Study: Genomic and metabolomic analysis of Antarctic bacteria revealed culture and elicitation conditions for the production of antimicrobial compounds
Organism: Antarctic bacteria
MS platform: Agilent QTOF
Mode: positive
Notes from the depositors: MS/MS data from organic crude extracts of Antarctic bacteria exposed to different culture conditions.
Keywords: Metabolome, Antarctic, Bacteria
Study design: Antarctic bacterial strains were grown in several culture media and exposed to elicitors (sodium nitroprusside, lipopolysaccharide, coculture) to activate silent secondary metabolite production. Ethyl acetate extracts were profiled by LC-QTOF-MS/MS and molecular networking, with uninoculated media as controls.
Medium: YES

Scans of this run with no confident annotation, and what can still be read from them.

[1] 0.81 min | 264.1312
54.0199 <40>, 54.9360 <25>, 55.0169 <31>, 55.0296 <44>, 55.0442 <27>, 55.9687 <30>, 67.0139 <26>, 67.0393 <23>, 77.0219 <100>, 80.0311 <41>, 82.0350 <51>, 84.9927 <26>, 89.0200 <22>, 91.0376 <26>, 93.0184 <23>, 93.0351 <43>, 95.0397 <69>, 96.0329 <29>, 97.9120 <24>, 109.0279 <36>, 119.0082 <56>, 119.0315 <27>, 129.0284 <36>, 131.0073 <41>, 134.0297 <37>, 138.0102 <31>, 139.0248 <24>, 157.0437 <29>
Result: Small ions: 91.0376 C3H7O3+, 77.0219 C2H5O3+, 55.0296 C2H3N2+, 55.0169 C3H3O+. No confident formula. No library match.

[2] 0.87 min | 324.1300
51.0132 <29>, 55.0072 <26>, 55.9239 <11>, 56.0101 <15>, 57.0242 <25>, 61.0197 <22>, 66.0209 <15>, 68.0119 <33> = C3H2NO+, 68.0365 <21>, 69.0210 <41>, 69.0321 <11>, 75.0075 <12> = C2H3O3+, 75.0294 <26>, 77.0251 <22>, 82.0412 <18>, 92.0070 <36>, 94.0237 <28>, 110.0467 <13>, 119.0129 <100>, 120.0308 <12>, 128.0311 <13>, 130.0406 <15> = C7H4N3+, 132.0440 <18> = C8H6NO+, 133.0112 <13>, 133.0285 <15> = C8H5O2+, 136.0359 <47>, 154.0354 <13>, 193.0930 <13> = C5H13N4O4+
Result: C13H18N5O5+; most likely C13H17N5O5 as [M+H]+. No structure assigned. Class: Purine nucleosides. A better scan would help confirm this. Estimated probability 0.91.

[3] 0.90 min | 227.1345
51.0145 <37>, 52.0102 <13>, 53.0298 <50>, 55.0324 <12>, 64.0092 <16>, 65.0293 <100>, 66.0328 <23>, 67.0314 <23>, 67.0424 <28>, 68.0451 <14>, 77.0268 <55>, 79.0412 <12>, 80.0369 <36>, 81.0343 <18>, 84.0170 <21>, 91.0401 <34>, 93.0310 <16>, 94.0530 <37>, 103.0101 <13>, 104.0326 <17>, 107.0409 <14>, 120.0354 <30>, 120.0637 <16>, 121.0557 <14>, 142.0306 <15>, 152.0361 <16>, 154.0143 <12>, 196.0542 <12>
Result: Small ions: 120.0637 C4H10NO3+, 104.0326 C3H6NO3+. No confident formula. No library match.

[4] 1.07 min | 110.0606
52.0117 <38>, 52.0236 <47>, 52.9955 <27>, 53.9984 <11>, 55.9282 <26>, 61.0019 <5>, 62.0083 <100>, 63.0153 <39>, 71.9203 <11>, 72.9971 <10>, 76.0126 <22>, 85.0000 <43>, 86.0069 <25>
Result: Ion formula probably C6H8NO+. A better scan would help confirm this. Much of the strong signal is not assigned to this ion.

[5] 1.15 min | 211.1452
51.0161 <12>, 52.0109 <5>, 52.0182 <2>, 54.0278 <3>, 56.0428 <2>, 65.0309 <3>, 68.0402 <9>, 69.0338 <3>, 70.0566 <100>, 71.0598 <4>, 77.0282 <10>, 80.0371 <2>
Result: Ion formula probably C11H19N2O2+. A better scan would help confirm this. Much of the strong signal is not assigned to this ion.

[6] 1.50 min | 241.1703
55.0554 <24> = C4H7+, 56.0195 <7>, 56.0583 <7>, 63.0242 <6> = C5H3+, 65.0385 <68> = C5H5+, 66.0352 <5> = C4H4N+, 67.0417 <8>, 77.0369 <40> = C6H5+, 78.0357 <8>, 80.0499 <10> = C5H6N+, 82.0614 <10>, 83.0472 <6>, 91.0538 <100> = C7H7+, 92.0567 <11>, 93.0437 <6> = C5H5N2+, 94.0638 <9> = C6H8N+, 102.0299 <10>, 107.0610 <20> = C6H7N2+, 108.0651 <7>, 109.0777 <6>, 115.0530 <9> = C9H7+, 117.0593 <5>, 121.0724 <5>, 135.0093 <9>, 141.0571 <7>, 167.0690 <6>, 185.1023 <6>, 195.0871 <6>
Result: Ion formula probably C16H21N2+. Estimated probability 0.68.
Candidates for C16H20N2 [M+H]+, with the chance of each: Benzathine, c1ccc(CNCCNCc2ccccc2)cc1 (0.47); other (0.53)

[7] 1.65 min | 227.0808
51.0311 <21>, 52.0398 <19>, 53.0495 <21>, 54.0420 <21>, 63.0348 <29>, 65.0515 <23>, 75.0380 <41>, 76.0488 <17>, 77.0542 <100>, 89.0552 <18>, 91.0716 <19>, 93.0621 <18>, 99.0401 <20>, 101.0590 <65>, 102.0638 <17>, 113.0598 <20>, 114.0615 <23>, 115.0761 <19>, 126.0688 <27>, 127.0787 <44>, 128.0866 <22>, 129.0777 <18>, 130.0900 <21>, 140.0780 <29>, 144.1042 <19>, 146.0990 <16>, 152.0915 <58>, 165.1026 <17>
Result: No confident formula. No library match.

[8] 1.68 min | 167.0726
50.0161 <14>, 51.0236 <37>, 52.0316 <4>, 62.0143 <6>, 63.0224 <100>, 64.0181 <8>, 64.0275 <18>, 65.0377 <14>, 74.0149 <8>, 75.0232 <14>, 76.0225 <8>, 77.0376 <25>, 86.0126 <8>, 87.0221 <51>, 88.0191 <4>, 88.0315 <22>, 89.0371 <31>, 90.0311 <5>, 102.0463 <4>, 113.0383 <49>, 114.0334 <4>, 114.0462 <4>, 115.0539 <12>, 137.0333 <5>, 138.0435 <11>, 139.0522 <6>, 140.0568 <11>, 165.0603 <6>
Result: Small ions: 51.0236 C4H3+. Candidate ion formulas, none certain: C7H8FN4+ 0.21. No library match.
